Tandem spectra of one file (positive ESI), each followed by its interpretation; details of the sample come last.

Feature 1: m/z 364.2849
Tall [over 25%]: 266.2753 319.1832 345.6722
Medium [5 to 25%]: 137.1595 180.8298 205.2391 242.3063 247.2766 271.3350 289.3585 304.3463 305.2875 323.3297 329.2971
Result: Best ion formula, uncertain: C22H38NO3+. A better scan would help confirm this. Some main peaks are unassigned, so the spectrum may be mixed. Retention time: 12.1 min.

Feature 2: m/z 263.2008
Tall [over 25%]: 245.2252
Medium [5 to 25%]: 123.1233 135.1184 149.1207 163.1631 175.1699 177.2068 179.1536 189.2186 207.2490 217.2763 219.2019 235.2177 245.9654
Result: Best ion formula, uncertain: C17H27O2+. A better scan would help confirm this. Some main peaks are unassigned, so the spectrum may be mixed. Retention time: 11.6 min.

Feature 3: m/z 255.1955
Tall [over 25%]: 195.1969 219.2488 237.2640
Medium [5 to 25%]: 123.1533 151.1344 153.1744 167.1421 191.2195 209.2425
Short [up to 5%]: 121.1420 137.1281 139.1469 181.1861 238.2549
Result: The ion is C15H27O3+. A better scan would help confirm this. Some main peaks are unassigned, so the spectrum may be mixed. Retention time: 11.9 min.

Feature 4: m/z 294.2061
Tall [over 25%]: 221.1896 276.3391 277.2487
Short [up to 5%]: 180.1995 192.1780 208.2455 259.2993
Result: Best ion formula, uncertain: C17H28NO3+. Some main peaks are unassigned, so the spectrum may be mixed. Retention time: 12.0 min.

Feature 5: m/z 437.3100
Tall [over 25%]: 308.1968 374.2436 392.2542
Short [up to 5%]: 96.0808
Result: Best ion formula, uncertain: C23H41N4O4+. Retention time: 11.5 min.
Fragment ions: 308.1968 C16H26N3O3+; 374.2436 C21H32N3O3+ (C2H9NO lost); 392.2542 C21H34N3O4+ (C2H7N lost)

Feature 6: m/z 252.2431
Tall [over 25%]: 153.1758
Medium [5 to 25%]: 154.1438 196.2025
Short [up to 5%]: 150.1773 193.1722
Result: The ion is C15H30N3+. A better scan would help confirm this. Some main peaks are unassigned, so the spectrum may be mixed. Retention time: 11.9 min.

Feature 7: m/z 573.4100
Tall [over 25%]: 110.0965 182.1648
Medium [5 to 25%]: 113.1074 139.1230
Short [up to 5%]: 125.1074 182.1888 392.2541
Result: By mass alone: 139.1230 C8H15N2+, 113.1074 C6H13N2+, 110.0965 C7H12N+. No confident formula. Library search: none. Retention time: 11.3 min.

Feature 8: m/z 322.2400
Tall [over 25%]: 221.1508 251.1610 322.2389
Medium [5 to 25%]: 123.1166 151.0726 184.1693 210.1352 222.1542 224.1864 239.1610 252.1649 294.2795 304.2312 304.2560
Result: Losses from the precursor: H2O to 304.2312. No confident formula. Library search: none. Retention time: 11.2 min.

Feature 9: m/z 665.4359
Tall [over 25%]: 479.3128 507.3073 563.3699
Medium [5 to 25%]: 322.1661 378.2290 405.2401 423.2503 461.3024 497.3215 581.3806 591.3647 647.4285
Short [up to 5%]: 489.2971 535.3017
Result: Ranked ion formulas (unconfirmed): C36H61N2O9+ (100% of fragment height). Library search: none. Retention time: 11.4 min.

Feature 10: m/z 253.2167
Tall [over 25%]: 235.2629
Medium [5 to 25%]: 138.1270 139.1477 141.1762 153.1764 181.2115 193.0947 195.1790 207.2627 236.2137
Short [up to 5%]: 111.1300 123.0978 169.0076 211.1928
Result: By mass alone: 139.1477 C10H19+. No confident formula. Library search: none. Retention time: 11.4 min.

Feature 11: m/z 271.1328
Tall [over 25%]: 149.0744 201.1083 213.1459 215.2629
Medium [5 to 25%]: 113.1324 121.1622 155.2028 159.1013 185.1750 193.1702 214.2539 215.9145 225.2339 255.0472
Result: The ion is C17H19O3+. A better scan would help confirm this. Retention time: 11.5 min.

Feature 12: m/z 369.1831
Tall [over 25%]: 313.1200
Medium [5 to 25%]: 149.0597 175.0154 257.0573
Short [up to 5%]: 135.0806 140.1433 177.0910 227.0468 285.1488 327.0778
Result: Best ion formula, uncertain: C21H25N2O4+. Retention time: 11.5 min.
Fragment ions: 135.0806 C9H11O+; 149.0597 C9H9O2+; 257.0573 C13H9N2O4+; 313.1200 C17H17N2O4+ (C4H8 lost)

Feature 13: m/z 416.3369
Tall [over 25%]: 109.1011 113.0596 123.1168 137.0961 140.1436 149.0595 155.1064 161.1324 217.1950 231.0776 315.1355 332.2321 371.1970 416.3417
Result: Best ion formula, uncertain: C23H46NO5+. The call may need more than this one scan. Retention time: 12.0 min.
Fragment ions: 109.1011 C8H13+; 113.0596 C6H9O2+; 123.1168 C9H15+; 137.0961 C9H13O+; 149.0595 C9H9O2+; 155.1064 C9H15O2+; 161.1324 C12H17+; 217.1950 C16H25+; 416.3417 C23H46NO5+ precursor

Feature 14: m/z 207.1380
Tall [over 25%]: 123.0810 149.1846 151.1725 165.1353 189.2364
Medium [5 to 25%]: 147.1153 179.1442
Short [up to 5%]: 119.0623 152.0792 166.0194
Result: Best ion formula, uncertain: C13H19O2+. Some main peaks are unassigned, so the spectrum may be mixed. Retention time: 11.9 min.

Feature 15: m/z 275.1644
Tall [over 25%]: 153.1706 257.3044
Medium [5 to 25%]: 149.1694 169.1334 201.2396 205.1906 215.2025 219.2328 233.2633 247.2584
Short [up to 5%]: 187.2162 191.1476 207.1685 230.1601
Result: The ion is C17H23O3+. A better scan would help confirm this. Some main peaks are unassigned, so the spectrum may be mixed. Retention time: 11.6 min.

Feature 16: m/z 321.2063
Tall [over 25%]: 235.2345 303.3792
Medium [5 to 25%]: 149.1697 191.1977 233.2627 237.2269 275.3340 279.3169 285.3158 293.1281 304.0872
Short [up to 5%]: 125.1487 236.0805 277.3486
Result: Best ion formula, uncertain: C19H29O4+. A better scan would help confirm this. Some main peaks are unassigned, so the spectrum may be mixed. Retention time: 11.5 min.

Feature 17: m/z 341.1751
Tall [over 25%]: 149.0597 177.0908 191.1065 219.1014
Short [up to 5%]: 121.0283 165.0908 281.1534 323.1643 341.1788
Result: Best ion formula, uncertain: C21H25O4+. A better scan would help confirm this. Retention time: 11.3 min.
Fragment ions: 149.0597 C9H9O2+; 177.0908 C11H13O2+; 191.1065 C12H15O2+; 219.1014 C13H15O3+; 323.1643 C21H23O3+ (H2O lost); 341.1788 C21H25O4+ precursor

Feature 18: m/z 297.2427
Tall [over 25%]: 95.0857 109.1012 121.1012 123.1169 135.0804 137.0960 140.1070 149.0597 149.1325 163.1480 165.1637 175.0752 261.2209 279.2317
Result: Ion C18H33O3+, likely [M+H]+ of C18H32O3; structure open. Retention time: 12.2 min.
Fragment ions: 95.0857 C7H11+; 109.1012 C8H13+; 121.1012 C9H13+; 123.1169 C9H15+; 135.0804 C9H11O+; 137.0960 C9H13O+; 149.1325 C11H17+; 163.1480 C12H19+; 165.1637 C12H21+; 261.2209 C18H29O+ (2 H2O lost); 279.2317 C18H31O2+ (H2O lost)

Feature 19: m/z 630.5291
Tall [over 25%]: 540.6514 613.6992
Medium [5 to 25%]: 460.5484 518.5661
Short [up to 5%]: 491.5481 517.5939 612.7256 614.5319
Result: Likely inorganic or metal-containing ion. A better scan would help confirm this. Retention time: 12.0 min.

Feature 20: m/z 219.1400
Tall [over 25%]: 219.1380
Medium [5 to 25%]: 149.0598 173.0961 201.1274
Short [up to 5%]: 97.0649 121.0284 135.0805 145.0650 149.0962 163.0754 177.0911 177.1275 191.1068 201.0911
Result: Ion C14H19O2+, likely [M+H]+ of C14H18O2; structure open. Retention time: 12.2 min.
Fragment ions: 97.0649 C6H9O+; 121.0284 C7H5O2+ (C7H14 lost); 135.0805 C9H11O+ (C5H8O lost); 145.0650 C10H9O+ (C4H10O lost); 149.0598 C9H9O2+ (C5H10 lost); 149.0962 C10H13O+ (C4H6O lost); 163.0754 C10H11O2+ (C4H8 lost); 173.0961 C12H13O+ (C2H6O lost); 177.0911 C11H13O2+ (C3H6 lost); 177.1275 C12H17O+ (C2H2O lost); 191.1068 C12H15O2+ (C2H4 lost); 201.1274 C14H17O+ (H2O lost); 219.1380 C14H19O2+ precursor

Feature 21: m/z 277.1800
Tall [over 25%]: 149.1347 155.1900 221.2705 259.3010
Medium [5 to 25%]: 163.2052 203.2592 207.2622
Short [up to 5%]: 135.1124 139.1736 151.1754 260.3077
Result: The ion is C17H25O3+. A better scan would help confirm this. Some main peaks are unassigned, so the spectrum may be mixed. Retention time: 12.2 min.

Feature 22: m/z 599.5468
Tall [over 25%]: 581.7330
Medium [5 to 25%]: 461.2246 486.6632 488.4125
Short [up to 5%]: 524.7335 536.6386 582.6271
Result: Best ion formula, uncertain: C35H67N8+. A better scan would help confirm this. Some main peaks are unassigned, so the spectrum may be mixed. Retention time: 12.2 min.

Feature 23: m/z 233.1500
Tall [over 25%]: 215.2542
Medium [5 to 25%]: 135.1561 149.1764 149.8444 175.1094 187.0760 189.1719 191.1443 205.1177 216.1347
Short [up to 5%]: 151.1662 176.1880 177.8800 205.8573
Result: The ion is C13H22NaO2+. This ion alone may not settle the call. Some main peaks are unassigned, so the spectrum may be mixed. Retention time: 11.2 min.

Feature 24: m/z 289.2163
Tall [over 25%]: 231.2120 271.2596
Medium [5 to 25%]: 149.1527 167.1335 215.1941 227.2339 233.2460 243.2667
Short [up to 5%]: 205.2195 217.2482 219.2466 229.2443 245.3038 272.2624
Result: The ion is C19H29O2+. A better scan would help confirm this. Some main peaks are unassigned, so the spectrum may be mixed. Retention time: 12.0 min.

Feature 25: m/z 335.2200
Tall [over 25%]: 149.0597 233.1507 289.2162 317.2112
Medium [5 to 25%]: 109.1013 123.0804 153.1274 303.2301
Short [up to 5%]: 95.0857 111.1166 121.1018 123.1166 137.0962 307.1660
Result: Ion C20H31O4+, likely [M+H]+ of C20H30O4; structure open. Retention time: 11.6 min.
Fragment ions: 95.0857 C7H11+; 109.1013 C8H13+; 123.0804 C8H11O+; 123.1166 C9H15+; 149.0597 C9H9O2+; 153.1274 C10H17O+; 289.2162 C19H29O2+ (CH2O2 lost); 317.2112 C20H29O3+ (H2O lost)

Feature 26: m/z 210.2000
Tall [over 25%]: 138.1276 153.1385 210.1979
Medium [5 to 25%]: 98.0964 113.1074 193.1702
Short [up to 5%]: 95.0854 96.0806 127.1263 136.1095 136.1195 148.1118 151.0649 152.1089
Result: No confident formula. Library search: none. Retention time: 11.4 min.

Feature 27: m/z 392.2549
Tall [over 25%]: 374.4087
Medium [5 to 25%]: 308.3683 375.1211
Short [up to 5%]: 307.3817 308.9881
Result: The ion is C21H34N3O4+. A better scan would help confirm this. Some main peaks are unassigned, so the spectrum may be mixed. Retention time: 11.5 min.

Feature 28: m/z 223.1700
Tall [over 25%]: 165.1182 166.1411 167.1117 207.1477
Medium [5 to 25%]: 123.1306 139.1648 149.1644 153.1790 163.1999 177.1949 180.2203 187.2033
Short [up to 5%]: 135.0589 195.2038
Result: Best ion formula, uncertain: C14H23O2+. A better scan would help confirm this. Some main peaks are unassigned, so the spectrum may be mixed. Retention time: 12.2 min.

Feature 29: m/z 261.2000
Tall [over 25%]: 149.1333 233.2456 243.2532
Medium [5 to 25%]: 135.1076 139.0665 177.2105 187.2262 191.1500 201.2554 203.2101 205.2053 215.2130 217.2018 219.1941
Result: No confident formula. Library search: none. Retention time: 11.9 min.

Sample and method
Species: Homo sapiens
Acquired on: LTQ Orbitrap Velos
Sample metadata: material: primary human airway epithelial cells; time: 24 h; method: lipidomics LC-MS/MS positive mode, HSS T3 column, LTQ Orbitrap Velos; treatment: icMERS-CoV infection
Data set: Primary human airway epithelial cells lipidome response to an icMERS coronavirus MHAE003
